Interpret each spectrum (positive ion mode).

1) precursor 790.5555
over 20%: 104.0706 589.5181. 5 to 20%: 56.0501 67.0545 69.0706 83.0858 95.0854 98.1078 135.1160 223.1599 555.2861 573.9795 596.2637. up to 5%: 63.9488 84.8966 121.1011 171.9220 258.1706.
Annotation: Likely the lipid PS 36:1 (C42H80NO10P, [M+H]+). RT = 17.9 min.
Peak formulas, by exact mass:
589.5181 C38H69O4+
258.1706 C13H24NO4+
135.1160 C10H15+
121.1011 C9H13+
104.0706 C4H10NO2+
95.0854 C7H11+
83.0858 C6H11+
69.0706 C5H9+
67.0545 C5H7+
56.0501 C3H6N+

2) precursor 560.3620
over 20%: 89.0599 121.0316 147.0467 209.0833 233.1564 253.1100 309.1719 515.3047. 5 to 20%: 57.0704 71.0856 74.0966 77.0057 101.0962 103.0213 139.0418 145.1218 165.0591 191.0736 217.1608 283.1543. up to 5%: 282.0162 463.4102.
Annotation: Neutral losses: C2H7N to 515.3047. Low-mass fragments fit 145.1218 C8H17O2+, 101.0962 C6H13O+, 89.0599 C4H9O2+, 74.0966 C4H12N+, 71.0856 C5H11+, 57.0704 C4H9+. RT = 18.0 min

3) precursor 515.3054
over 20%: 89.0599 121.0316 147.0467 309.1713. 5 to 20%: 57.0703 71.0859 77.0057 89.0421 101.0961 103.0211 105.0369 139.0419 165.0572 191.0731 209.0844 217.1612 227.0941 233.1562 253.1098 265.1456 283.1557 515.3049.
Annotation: Low-mass fragments fit 101.0961 C6H13O+, 89.0599 C4H9O2+, 71.0859 C5H11+, 57.0703 C4H9+. RT = 18.0 min

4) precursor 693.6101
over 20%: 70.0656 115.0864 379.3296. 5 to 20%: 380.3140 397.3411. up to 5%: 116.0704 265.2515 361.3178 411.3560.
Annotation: Ion C42H81N2O5+, likely [M+H]+ of C42H80N2O5; structure open. RT = 18.1 min.
Peak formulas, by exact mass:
397.3411 C23H45N2O3+
380.3140 C23H42NO3+
116.0704 C5H10NO2+
115.0864 C5H11N2O+
70.0656 C4H8N+
Structure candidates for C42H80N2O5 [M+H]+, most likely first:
CCCCCCCCCCCCCCCC(CC(=O)NC(CCCN)C(=O)O)OC(=O)CCCCCCCCCC1CC1CCCCCC, p=0.24
CCCCCCCCCC=CCCCCCCCC(=O)OC(CCCCCCCCC)CCCCCCCC(=O)NC(CCCN)C(=O)O, p=0.03
CCCCCCCCC=CCCCCCCCCC(=O)OC(CCCCCCCCCCCCCCC)CC(=O)NC(CCCN)C(=O)O (in silico), p=0.03
something else, p=0.70

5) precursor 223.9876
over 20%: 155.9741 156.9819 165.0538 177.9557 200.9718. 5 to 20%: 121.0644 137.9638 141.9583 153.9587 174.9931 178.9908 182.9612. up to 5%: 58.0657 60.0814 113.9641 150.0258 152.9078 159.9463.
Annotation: Reads as inorganic or metal-containing ion. RT = 18.1 min

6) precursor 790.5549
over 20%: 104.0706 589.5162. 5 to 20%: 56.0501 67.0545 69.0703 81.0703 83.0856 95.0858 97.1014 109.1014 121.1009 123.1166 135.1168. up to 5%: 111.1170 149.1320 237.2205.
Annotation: Likely the lipid PS 36:1 (C42H80NO10P, [M+H]+). RT = 18.1 min.
Peak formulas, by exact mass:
589.5162 C38H69O4+
237.2205 C16H29O+
135.1168 C10H15+
123.1166 C9H15+
121.1009 C9H13+
111.1170 C8H15+
109.1014 C8H13+
104.0706 C4H10NO2+
97.1014 C7H13+
95.0858 C7H11+
83.0856 C6H11+
81.0703 C6H9+
69.0703 C5H9+
67.0545 C5H7+
56.0501 C3H6N+

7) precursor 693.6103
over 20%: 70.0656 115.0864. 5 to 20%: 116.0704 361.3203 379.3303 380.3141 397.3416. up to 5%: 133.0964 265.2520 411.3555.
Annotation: Ion C42H81N2O5+, likely [M+H]+ of C42H80N2O5; structure open. Class: Carboxylic acids and derivatives. RT = 18.2 min.
Peak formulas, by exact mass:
397.3416 C23H45N2O3+
380.3141 C23H42NO3+
379.3303 C23H43N2O2+
361.3203 C23H41N2O+
116.0704 C5H10NO2+
115.0864 C5H11N2O+
70.0656 C4H8N+
Structure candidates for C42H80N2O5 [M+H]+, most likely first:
CCCCCCCCCCCCCCCC(CC(=O)NC(CCCN)C(=O)O)OC(=O)CCCCCCCCCC1CC1CCCCCC, p=0.24
CCCCCCCCCC=CCCCCCCCC(=O)OC(CCCCCCCCC)CCCCCCCC(=O)NC(CCCN)C(=O)O, p=0.03
CCCCCCCCC=CCCCCCCCCC(=O)OC(CCCCCCCCCCCCCCC)CC(=O)NC(CCCN)C(=O)O (in silico), p=0.03
something else, p=0.70

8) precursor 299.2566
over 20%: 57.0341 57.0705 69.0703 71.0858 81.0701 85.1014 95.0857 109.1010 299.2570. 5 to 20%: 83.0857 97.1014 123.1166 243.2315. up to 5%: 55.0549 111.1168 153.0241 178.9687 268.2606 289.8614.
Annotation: Tentatively the lipid MG 15:0 (C18H36O4, [M+H-H2O]+). RT = 18.2 min.
Peak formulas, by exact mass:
299.2570 C18H35O3+ (precursor)
243.2315 C15H31O2+ (C3H4O lost)
123.1166 C9H15+ (C9H20O3 lost)
111.1168 C8H15+ (C10H20O3 lost)
109.1010 C8H13+ (C10H22O3 lost)
97.1014 C7H13+
95.0857 C7H11+
85.1014 C6H13+
83.0857 C6H11+
81.0701 C6H9+
71.0858 C5H11+
69.0703 C5H9+
57.0705 C4H9+
57.0341 C3H5O+
55.0549 C4H7+

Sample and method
Species: Planococcus maritimus
MS platform: Q Exactive Plus
Preparation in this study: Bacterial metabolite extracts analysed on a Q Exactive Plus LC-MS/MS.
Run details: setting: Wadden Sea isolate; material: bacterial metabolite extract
Dataset: microbeMASST submission MPI Bremen
Tags: Bacteria, Metabolite extract
Accession: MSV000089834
